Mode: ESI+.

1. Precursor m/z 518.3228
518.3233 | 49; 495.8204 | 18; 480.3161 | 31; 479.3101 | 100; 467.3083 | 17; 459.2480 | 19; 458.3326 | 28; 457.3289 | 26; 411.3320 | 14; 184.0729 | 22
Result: Precursor loses C3H9N to 459.2480. Elutes at 453 s.

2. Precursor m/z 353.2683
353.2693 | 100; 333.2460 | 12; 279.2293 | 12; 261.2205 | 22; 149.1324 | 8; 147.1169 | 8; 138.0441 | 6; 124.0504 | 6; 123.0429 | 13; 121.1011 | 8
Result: Best ion formula, uncertain: C21H37O4+. Elutes at 449 s.

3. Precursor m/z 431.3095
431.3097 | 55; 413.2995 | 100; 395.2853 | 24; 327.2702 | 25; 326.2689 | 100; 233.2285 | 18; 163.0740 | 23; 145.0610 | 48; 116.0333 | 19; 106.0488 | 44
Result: Precursor loses H2O to 413.2995. Fragments with one fitting formula: 145.0610 C5H9N2O3+. Elutes at 456 s.

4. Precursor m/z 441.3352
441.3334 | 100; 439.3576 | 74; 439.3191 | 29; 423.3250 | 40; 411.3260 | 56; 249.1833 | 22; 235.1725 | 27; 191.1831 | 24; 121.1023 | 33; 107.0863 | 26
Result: Best ion formula, uncertain: C29H45O3+. Elutes at 439 s.

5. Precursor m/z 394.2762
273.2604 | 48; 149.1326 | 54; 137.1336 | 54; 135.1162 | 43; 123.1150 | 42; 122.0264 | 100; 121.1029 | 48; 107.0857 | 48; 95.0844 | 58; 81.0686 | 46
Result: Fragments with one fitting formula: 149.1326 C11H17+, 135.1162 C10H15+, 107.0857 C8H11+. Elutes at 455 s.

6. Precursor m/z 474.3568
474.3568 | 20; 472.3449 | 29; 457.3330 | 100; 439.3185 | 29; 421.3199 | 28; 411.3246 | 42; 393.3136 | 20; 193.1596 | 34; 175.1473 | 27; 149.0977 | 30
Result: Best ion formula, uncertain: C29H48NO4+. Elutes at 455 s.

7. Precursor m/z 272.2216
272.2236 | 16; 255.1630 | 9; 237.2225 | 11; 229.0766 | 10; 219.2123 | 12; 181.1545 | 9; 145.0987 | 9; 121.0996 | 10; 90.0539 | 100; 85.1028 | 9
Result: C15H30NO3+; most likely C15H29NO3 as [M+H]+. No structure assigned. Class: Carboxylic acids and derivatives. Elutes at 435 s.
Peak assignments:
272.2236: C15H30NO3+ (precursor)
90.0539: C3H8NO2+
Ranked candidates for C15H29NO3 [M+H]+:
N-Dodecanoyl-N-methylglycine, CCCCCCCCCCCC(=O)N(C)CC(=O)O, p=0.34
other, p=0.66

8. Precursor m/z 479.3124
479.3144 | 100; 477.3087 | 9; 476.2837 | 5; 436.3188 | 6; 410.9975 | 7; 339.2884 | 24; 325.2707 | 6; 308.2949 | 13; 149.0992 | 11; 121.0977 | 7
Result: Best ion formula, uncertain: C29H44NaO4+. This ion alone may not settle the call. Elutes at 454 s.

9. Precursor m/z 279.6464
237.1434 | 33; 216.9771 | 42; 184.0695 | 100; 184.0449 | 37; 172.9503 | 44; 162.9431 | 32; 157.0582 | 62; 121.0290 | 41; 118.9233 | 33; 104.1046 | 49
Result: No confident match or formula. Elutes at 434 s.

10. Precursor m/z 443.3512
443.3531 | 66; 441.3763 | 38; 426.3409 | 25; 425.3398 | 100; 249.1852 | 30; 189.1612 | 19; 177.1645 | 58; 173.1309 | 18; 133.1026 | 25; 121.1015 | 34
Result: Precursor loses H2O to 425.3398. Fragments with one fitting formula: 121.1015 C9H13+. Elutes at 450 s.

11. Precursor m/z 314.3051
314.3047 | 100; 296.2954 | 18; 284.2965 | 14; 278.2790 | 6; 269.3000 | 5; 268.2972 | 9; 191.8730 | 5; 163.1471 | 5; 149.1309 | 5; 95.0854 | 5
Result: C19H40NO2+; most likely C19H39NO2 as [M+H]+. No structure assigned. Elutes at 461 s.

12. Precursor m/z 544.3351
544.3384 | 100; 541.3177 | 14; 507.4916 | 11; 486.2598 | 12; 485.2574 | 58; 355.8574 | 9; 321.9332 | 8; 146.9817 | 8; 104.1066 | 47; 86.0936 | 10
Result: Best ion formula, uncertain: C26H52NNaO7P+. Elutes at 465 s.

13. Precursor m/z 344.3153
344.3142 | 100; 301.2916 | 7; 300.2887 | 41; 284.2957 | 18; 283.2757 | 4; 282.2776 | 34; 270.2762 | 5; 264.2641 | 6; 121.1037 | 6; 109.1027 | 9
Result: C20H42NO3+; most likely C20H41NO3 as [M+H]+. No structure assigned. Elutes at 438 s.
Peak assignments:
344.3142: C20H42NO3+ (precursor)
300.2887: C18H38NO2+ (loss of C2H4O)
282.2776: C18H36NO+ (loss of C2H6O2)

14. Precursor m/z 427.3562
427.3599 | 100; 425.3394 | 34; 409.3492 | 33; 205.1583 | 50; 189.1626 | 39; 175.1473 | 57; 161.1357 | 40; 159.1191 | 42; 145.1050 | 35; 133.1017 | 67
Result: Not annotated. Elutes at 450 s.

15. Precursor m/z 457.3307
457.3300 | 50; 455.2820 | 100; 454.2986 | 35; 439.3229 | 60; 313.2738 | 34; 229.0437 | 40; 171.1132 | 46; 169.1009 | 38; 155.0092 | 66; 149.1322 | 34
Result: Best ion formula, uncertain: C29H45O4+. Some main peaks are unassigned, so the spectrum may be mixed. Elutes at 457 s.

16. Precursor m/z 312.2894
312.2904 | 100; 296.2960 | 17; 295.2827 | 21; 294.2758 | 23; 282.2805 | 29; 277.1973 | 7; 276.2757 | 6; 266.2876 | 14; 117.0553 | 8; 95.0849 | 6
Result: Best ion formula, uncertain: C19H38NO2+. Elutes at 441 s.

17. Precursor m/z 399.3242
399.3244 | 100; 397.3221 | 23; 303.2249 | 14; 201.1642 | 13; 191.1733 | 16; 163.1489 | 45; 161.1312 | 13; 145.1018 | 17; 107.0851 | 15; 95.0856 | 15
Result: Fragments with one fitting formula: 107.0851 C8H11+, 95.0856 C7H11+. Elutes at 430 s.

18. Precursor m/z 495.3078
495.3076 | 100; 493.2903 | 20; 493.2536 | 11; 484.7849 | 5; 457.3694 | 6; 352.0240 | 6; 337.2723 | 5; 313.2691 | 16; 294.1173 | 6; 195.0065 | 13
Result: The ion is C29H44NaO5+. This ion alone may not settle the call. Elutes at 435 s.

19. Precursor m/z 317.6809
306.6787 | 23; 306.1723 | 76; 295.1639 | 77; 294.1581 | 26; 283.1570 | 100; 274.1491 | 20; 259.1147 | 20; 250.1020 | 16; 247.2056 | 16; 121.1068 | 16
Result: Not annotated. Elutes at 434 s.

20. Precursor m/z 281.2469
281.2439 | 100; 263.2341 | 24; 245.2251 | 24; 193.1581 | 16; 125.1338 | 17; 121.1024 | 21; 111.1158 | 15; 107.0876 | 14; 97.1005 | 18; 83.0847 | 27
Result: Precursor loses 2 H2O to 245.2251. Fragments with one fitting formula: 97.1005 C7H13+. Elutes at 463 s.

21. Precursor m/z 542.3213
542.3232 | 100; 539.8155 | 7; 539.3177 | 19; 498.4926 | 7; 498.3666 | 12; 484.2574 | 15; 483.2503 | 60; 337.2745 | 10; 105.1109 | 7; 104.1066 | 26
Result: The ion is C26H50NNaO7P+. Elutes at 433 s.

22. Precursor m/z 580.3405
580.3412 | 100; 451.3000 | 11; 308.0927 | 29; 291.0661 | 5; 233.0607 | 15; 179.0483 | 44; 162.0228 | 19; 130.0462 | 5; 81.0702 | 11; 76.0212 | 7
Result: [M+H]+ of C30H49N3O6S; a weak lead is CC(C)=CCCC(C)=CCCC(C)=CCCC(C)=CCSCC(NC(=O)CCC(N)C(=O)O)C(=O)NCC(=O)O or something close to it. Class: Carboxylic acids and derivatives. Elutes at 441 s.
Peak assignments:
580.3412: C30H50N3O6S+ (precursor)
451.3000: C28H41N3S+•
291.0661: C13H13N3O3S+•
233.0607: C11H11N3OS+•
81.0702: C6H9+
76.0212: C2H6NS+
Ranked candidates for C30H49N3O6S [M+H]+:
CC(C)=CCCC(C)=CCCC(C)=CCCC(C)=CCSCC(NC(=O)CCC(N)C(=O)O)C(=O)NCC(=O)O, p=0.64
CC(C)=CCCC(C)=CCCC(C)=CCCC(C)=CCNC(CCC(=O)NC(CS)C(=O)NCC(=O)O)C(=O)O, p=0.09
other, p=0.27

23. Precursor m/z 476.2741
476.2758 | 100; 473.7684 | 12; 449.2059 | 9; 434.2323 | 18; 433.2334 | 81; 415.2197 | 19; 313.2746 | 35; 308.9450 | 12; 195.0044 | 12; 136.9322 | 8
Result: Tentatively the lipid LPE 16:0 (C21H44NO7P, [M+Na]+). Elutes at 446 s.
Peak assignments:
476.2758: C21H44NNaO7P+ (precursor)
433.2334: C19H39NaO7P+ (loss of C2H5N)

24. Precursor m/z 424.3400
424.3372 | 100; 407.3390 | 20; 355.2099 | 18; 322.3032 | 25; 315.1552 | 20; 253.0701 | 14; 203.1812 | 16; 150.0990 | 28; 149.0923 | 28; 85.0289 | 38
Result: Fragments with one fitting formula: 149.0923 C5H13N2O3+, 85.0289 C4H5O2+. Elutes at 460 s.

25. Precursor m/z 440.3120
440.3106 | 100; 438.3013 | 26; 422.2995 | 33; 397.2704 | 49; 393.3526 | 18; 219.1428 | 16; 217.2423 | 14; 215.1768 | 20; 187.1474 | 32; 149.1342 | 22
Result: Ranked ion formulas (unconfirmed): C23H42N3O5+ (35% of fragment height). Elutes at 459 s.

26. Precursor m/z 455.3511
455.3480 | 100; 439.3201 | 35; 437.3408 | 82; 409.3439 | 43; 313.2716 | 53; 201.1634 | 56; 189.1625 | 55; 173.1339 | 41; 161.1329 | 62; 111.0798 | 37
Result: Precursor loses H2O to 437.3408. Fragments with one fitting formula: 111.0798 C7H11O+. Elutes at 452 s.

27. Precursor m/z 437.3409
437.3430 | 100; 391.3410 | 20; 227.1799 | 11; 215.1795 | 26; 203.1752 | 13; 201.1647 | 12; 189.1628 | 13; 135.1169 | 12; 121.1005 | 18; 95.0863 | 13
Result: The ion is C30H45O2+. Elutes at 453 s.

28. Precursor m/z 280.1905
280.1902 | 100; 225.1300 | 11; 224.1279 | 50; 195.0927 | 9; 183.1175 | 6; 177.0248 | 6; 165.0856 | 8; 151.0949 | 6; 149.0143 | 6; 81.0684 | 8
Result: The ion is C16H26NO3+. Elutes at 438 s.

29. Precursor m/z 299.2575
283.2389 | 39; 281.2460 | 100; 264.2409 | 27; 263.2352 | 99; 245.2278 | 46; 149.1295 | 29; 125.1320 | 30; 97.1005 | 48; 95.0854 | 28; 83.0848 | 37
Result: The ion is C18H35O3+. Elutes at 462 s.
Peak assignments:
281.2460: C18H33O2+ (loss of H2O)
125.1320: C9H17+
97.1005: C7H13+
95.0854: C7H11+
83.0848: C6H11+

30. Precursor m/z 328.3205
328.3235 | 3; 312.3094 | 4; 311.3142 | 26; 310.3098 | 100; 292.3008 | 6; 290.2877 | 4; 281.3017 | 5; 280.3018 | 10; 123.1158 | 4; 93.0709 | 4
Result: C20H42NO2+; most likely C20H41NO2 as [M+H]+. No structure assigned. Elutes at 467 s.
Peak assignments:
328.3235: C20H42NO2+ (precursor)
310.3098: C20H40NO+ (loss of H2O)
Ranked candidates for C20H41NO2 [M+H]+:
N,N-Dimethylsphingosine, CCCCCCCCCCCCCC=CC(O)C(CO)N(C)C, p=0.14
2-(methylamino)nonadec-4-ene-1,3-diol, CCCCCCCCCCCCCCC=CC(O)C(CO)NC, p=0.04
other, p=0.82

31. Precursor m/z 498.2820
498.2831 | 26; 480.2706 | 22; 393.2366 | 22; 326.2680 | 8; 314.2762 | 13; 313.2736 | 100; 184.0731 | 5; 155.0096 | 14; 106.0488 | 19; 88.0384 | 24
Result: Tentatively the lipid LPS 16:0 (C22H44NO9P, [M+H]+). Elutes at 445 s.
Peak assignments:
498.2831: C22H45NO9P+ (precursor)
480.2706: C22H43NO8P+ (loss of H2O)
326.2680: C19H36NO3+
313.2736: C19H37O3+
184.0731: C5H15NO4P+
155.0096: C3H8O5P+
106.0488: C3H8NO3+
88.0384: C3H6NO2+

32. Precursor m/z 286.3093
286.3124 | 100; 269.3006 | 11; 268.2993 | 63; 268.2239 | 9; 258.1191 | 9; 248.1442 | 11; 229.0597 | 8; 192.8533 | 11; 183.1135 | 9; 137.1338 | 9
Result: Precursor loses H2O to 268.2993. Ranked ion formulas (unconfirmed): C18H40NO+ (13% of fragment height). Elutes at 456 s.

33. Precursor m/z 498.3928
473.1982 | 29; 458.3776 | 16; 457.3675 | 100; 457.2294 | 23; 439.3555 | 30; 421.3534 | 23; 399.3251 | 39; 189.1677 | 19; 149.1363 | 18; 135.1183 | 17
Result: Best ion formula, uncertain: C32H52NO3+. This ion alone may not settle the call. Elutes at 430 s.
Peak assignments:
457.3675: C30H49O3+ (loss of C2H3N)
439.3555: C30H47O2+ (loss of C2H5NO)
421.3534: C26H47NO3+•
399.3251: C27H43O2+ (loss of C5H9NO)

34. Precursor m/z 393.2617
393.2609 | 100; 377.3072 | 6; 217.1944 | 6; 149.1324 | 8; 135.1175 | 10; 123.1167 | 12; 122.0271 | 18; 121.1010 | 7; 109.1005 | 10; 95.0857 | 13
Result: Best ion formula, uncertain: C21H38NaO5+. This ion alone may not settle the call. Elutes at 455 s.
Peak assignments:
393.2609: C21H38NaO5+ (precursor)
217.1944: C16H25+
149.1324: C11H17+
135.1175: C10H15+
123.1167: C9H15+
121.1010: C9H13+
109.1005: C8H13+
95.0857: C7H11+

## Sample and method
Species: Mus musculus
Instrument: Bruker impact HD (Q-TOF)
Study design: Untargeted metabolomics of maternal and fetal samples from mice at embryonic day 15.5 in a maternal immune stimulation (MIA) pregnancy model.
Time: embryonic day 15.5
Project: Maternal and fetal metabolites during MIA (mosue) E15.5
